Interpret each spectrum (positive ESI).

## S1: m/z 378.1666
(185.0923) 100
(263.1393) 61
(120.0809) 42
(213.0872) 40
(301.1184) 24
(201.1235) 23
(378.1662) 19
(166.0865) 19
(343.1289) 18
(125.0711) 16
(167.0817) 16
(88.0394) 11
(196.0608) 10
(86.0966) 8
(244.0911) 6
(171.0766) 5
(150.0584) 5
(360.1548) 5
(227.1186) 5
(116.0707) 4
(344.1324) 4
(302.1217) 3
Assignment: Tentatively Asp-Pro-Phe, NC(CC(=O)O)C(=O)N1CCCC1C(=O)NC(Cc1ccccc1)C(=O)O or a related isomer (C18H23N3O6, [M+H]+). Confidence 0.54. Elutes at 2.1 min.
Ranked candidates for C18H23N3O6 [M+H]+: Asp-Pro-Phe, NC(CC(=O)O)C(=O)N1CCCC1C(=O)NC(Cc1ccccc1)C(=O)O: 54%; something else: 46%

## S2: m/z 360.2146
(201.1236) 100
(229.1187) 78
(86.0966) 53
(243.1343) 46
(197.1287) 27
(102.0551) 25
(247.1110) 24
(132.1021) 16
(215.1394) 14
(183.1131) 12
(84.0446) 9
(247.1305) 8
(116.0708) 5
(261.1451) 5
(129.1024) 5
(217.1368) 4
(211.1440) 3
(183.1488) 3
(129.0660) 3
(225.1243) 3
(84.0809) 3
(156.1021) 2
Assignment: Tentatively Leu-Glu-Val, CC(C)CC(N)C(=O)NC(CCC(=O)O)C(=O)NC(C(=O)O)C(C)C or a related isomer (C16H29N3O6, [M+H]+). Confidence 0.50. Elutes at 2.1 min.

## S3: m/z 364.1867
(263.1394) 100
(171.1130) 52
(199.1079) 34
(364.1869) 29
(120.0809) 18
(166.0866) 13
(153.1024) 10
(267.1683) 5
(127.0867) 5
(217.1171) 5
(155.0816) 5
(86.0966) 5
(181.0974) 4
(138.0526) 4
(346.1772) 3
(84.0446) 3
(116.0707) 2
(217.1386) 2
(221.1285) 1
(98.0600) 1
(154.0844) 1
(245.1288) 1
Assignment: Likely Thr-Pro-Phe, CC(O)C(N)C(=O)N1CCCC1C(=O)NC(Cc1ccccc1)C(=O)O or a close isomer (C18H25N3O5, [M+H]+). Confidence 0.76. Elutes at 2.1 min.
Ranked candidates for C18H25N3O5 [M+H]+: Thr-Pro-Phe, CC(O)C(N)C(=O)N1CCCC1C(=O)NC(Cc1ccccc1)C(=O)O: 76%; something else: 24%

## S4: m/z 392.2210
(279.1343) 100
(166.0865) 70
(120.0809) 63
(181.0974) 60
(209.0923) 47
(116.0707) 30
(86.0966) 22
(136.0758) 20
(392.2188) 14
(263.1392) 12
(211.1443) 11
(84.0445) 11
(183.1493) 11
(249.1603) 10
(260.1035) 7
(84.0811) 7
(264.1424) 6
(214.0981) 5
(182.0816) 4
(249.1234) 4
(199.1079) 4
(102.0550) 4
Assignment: Tentatively Ile-Pro-Tyr, CCC(C)C(N)C(=O)N1CCCC1C(=O)NC(Cc1ccc(O)cc1)C(=O)O or a related isomer (C20H29N3O5, [M+H]+). Confidence 0.51. Elutes at 2.1 min.

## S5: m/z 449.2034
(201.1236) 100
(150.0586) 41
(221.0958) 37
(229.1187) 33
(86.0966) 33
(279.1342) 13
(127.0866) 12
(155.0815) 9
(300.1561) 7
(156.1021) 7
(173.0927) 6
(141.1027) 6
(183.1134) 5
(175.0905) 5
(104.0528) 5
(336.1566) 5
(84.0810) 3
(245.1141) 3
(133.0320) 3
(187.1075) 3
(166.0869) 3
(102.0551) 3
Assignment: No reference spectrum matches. No formula scored well. Low-mass fragments fit 173.0927 C7H13N2O3+, 156.1021 C8H14NO2+, 155.0815 C7H11N2O2+, 141.1027 C7H13N2O+, 127.0866 C6H11N2O+, 86.0966 C5H12N+. Elutes at 2.1 min.

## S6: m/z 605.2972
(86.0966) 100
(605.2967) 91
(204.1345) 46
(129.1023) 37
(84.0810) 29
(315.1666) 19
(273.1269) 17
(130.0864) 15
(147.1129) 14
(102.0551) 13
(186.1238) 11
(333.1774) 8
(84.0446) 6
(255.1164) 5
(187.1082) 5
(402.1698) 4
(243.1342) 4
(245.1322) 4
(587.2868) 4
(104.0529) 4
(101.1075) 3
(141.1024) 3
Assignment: Ion C25H45N6O9S+, likely [M+H]+ of C25H44N6O9S; structure open. Confidence 0.81. Elutes at 2.1 min.

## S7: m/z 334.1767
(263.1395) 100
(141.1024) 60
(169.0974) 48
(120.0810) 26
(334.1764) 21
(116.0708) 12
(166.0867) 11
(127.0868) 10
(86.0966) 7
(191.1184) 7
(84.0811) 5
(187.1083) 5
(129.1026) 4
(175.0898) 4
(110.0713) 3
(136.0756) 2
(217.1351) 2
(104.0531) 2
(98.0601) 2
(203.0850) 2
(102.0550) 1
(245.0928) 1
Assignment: Likely Ala-Pro-Phe, CC(N)C(=O)N1CCCC1C(=O)NC(Cc1ccccc1)C(=O)O or a close isomer (C17H23N3O4, [M+H]+). Confidence 0.74. Elutes at 2.1 min.
Ranked candidates for C17H23N3O4 [M+H]+: Ala-Pro-Phe, CC(N)C(=O)N1CCCC1C(=O)NC(Cc1ccccc1)C(=O)O: 74%; something else: 26%

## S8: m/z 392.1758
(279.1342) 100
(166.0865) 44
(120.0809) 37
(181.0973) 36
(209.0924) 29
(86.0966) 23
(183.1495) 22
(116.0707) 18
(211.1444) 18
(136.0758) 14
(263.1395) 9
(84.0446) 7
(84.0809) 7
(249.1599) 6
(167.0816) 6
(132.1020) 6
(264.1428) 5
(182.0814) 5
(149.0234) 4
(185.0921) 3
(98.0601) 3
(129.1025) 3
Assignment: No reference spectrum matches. No formula scored well. Low-mass fragments fit 167.0816 C8H11N2O2+, 136.0758 C8H10NO+, 132.1020 C6H14NO2+, 120.0809 C8H10N+, 116.0707 C5H10NO2+, 86.0966 C5H12N+, 84.0809 C5H10N+, 84.0446 C4H6NO+. Elutes at 2.1 min.

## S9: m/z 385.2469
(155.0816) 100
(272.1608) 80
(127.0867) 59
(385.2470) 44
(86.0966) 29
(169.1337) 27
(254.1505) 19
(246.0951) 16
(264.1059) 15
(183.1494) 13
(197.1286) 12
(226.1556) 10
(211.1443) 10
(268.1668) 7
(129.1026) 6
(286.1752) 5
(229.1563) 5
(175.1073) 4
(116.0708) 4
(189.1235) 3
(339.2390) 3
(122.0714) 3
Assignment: Ion C18H33N4O5+, likely [M+H]+ of C18H32N4O5; structure open. Confidence 0.75. Elutes at 2.1 min.

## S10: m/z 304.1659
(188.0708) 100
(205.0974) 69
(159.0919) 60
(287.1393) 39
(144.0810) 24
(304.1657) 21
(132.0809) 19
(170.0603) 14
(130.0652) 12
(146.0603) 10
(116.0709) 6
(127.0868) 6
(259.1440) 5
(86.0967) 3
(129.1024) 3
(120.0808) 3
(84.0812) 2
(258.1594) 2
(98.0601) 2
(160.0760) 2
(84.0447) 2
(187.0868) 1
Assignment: Likely Val-trp, CC(C)C(N)C(=O)NC(Cc1c[nH]c2ccccc12)C(=O)O or a close isomer (C16H21N3O3, [M+H]+). Confidence 0.75. Elutes at 2.2 min.
Ranked candidates for C16H21N3O3 [M+H]+: Val-trp, CC(C)C(N)C(=O)NC(Cc1c[nH]c2ccccc12)C(=O)O: 25%; tryptophylvaline, CC(C)C(NC(=O)C(N)Cc1c[nH]c2ccccc12)C(=O)O: 9%; something else: 66%

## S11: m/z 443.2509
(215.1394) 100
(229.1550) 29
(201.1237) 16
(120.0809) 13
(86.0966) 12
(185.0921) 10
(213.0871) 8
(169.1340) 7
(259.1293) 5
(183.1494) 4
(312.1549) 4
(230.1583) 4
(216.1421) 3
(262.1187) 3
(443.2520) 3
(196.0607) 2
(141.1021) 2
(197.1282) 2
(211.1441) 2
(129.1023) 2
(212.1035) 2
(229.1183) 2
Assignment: Ion C20H35N4O7+, likely [M+H]+ of C20H34N4O7; structure open. Confidence 0.85. Elutes at 2.2 min.

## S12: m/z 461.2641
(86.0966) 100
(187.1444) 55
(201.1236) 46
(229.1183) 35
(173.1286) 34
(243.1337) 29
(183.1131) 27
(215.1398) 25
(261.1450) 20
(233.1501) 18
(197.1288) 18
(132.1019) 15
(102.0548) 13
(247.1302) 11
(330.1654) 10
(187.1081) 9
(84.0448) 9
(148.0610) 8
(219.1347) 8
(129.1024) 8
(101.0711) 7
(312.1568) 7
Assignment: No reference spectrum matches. Ranked ion formulas (unconfirmed): C25H37N2O6+, score 0.41. Low-mass fragments fit 173.1286 C8H17N2O2+, 132.1019 C6H14NO2+, 129.1024 C6H13N2O+, 102.0548 C4H8NO2+, 101.0711 C4H9N2O+, 86.0966 C5H12N+, 84.0448 C4H6NO+. Elutes at 2.2 min.

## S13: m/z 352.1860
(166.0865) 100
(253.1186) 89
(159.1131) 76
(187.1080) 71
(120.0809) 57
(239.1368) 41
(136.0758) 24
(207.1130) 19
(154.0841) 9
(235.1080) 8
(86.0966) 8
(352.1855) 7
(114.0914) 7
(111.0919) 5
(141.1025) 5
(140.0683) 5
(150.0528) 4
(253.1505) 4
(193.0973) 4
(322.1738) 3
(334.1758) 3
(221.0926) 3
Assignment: Tentatively Val-Ser-Phe, CC(C)C(N)C(=O)NC(CO)C(=O)NC(Cc1ccccc1)C(=O)O or a related isomer (C17H25N3O5, [M+H]+). Confidence 0.64. Elutes at 2.2 min.
Ranked candidates for C17H25N3O5 [M+H]+: Val-Ser-Phe, CC(C)C(N)C(=O)NC(CO)C(=O)NC(Cc1ccccc1)C(=O)O: 64%; Ser-Val-Phe, CC(C)C(NC(=O)C(N)CO)C(=O)NC(Cc1ccccc1)C(=O)O: 3%; something else: 33%

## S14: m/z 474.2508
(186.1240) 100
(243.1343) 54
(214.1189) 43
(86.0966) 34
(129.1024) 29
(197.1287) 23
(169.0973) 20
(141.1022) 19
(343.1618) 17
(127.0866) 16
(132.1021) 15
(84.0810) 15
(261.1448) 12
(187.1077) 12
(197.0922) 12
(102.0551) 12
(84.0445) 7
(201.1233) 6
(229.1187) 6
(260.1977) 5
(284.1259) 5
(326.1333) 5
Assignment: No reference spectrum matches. No formula scored well. Low-mass fragments fit 169.0973 C8H13N2O2+, 141.1022 C7H13N2O+, 132.1021 C6H14NO2+, 129.1024 C6H13N2O+, 127.0866 C6H11N2O+, 102.0551 C4H8NO2+, 86.0966 C5H12N+, 84.0810 C5H10N+. Elutes at 2.2 min.

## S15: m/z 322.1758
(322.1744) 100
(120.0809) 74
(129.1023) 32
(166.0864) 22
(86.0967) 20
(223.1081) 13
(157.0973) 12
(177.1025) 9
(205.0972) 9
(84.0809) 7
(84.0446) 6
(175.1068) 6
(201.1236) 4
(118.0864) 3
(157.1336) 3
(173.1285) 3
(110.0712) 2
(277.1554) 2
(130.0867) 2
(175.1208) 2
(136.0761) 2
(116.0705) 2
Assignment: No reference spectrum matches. Ranked ion formulas (unconfirmed): C16H24N3O4+, score 0.14. Low-mass fragments fit 157.0973 C7H13N2O2+, 129.1023 C6H13N2O+, 120.0809 C8H10N+, 86.0967 C5H12N+, 84.0809 C5H10N+, 84.0446 C4H6NO+. Elutes at 2.2 min.

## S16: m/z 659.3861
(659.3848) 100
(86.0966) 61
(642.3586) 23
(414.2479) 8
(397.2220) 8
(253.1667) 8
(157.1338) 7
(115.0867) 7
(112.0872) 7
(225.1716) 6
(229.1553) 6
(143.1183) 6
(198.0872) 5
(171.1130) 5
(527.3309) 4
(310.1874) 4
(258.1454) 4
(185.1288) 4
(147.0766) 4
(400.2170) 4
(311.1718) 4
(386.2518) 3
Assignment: Ion C27H51N10O9+, likely [M+H]+ of C27H50N10O9; structure open. Confidence 0.81. Elutes at 2.2 min.

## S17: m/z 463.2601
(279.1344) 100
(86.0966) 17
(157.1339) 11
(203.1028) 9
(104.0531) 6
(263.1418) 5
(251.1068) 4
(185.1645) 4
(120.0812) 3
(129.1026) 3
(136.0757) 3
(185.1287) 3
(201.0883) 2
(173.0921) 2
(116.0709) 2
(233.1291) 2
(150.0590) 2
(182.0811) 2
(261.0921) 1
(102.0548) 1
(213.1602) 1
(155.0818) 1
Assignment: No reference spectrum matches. Ranked ion formulas (unconfirmed): C28H35N2O4+, score 0.52. If right, neutral C28H34N2O4, [M+H]+. Low-mass fragments fit 157.1339 C8H17N2O+, 86.0966 C5H12N+. Elutes at 2.2 min.

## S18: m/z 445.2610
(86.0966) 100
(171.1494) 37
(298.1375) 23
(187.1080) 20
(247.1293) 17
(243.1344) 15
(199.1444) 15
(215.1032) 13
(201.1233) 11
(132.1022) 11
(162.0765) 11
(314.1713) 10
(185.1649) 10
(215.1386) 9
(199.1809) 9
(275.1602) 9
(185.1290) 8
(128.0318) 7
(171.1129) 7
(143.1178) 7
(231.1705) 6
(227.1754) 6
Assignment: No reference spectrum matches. No formula scored well. Low-mass fragments fit 171.1494 C9H19N2O+, 171.1129 C8H15N2O2+, 162.0765 C6H12NO4+, 143.1178 C7H15N2O+, 132.1022 C6H14NO2+, 86.0966 C5H12N+. Elutes at 2.2 min.

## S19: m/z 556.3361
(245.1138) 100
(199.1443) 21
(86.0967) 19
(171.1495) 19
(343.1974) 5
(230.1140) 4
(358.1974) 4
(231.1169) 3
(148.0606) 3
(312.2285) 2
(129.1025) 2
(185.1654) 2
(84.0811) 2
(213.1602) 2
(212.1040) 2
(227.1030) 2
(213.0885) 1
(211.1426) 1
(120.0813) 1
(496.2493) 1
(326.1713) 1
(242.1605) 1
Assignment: Ion C26H46N5O8+, likely [M+H]+ of C26H45N5O8; structure open. Likely class: Polypeptides. Confidence 0.79. Elutes at 2.3 min.

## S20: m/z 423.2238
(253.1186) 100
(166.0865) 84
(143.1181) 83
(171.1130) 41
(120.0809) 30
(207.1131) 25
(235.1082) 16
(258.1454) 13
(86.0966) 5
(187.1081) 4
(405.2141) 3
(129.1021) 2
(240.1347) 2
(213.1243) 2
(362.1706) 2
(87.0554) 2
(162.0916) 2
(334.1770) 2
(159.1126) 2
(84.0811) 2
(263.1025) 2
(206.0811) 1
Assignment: Ion C20H31N4O6+, likely [M+H]+ of C20H30N4O6; structure open. This scan alone may not settle the call. Confidence 0.78. Elutes at 2.3 min.
Ranked candidates for C20H30N4O6 [M+H]+: CC(C)CC(NC(=O)CN)C(=O)NC(CO)C(=O)NC(Cc1ccccc1)C(=O)O (in silico): 9%; CCC(C)C(NC(=O)CN)C(=O)NC(CO)C(=O)NC(Cc1ccccc1)C(=O)O (in silico): 4%; something else: 87%

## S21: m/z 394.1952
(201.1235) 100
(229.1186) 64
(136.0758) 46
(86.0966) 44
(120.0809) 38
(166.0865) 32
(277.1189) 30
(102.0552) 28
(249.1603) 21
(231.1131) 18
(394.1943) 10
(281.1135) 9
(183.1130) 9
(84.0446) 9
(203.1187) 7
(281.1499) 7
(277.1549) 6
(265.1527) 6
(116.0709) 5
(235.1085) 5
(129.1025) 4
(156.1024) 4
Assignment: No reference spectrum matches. Ranked ion formulas (unconfirmed): C17H29N3NaO6+, score 0.14. Low-mass fragments fit 136.0758 C8H10NO+, 120.0809 C8H10N+, 116.0709 C5H10NO2+, 102.0552 C4H8NO2+, 86.0966 C5H12N+, 84.0446 C4H6NO+. Elutes at 2.3 min.

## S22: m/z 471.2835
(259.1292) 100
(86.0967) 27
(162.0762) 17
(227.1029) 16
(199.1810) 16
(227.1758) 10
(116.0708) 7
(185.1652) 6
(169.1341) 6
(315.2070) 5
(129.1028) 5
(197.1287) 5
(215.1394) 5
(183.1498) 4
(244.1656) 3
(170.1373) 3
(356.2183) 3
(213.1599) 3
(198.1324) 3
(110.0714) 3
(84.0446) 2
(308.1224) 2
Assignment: Best ion formula, uncertain: C22H39N4O7+. Confidence 0.58. Elutes at 2.3 min.

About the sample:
Source: Bacillus subtilis
Acquired on: Q Exactive
Title: Bacillus-Fungus interaction IV
Repository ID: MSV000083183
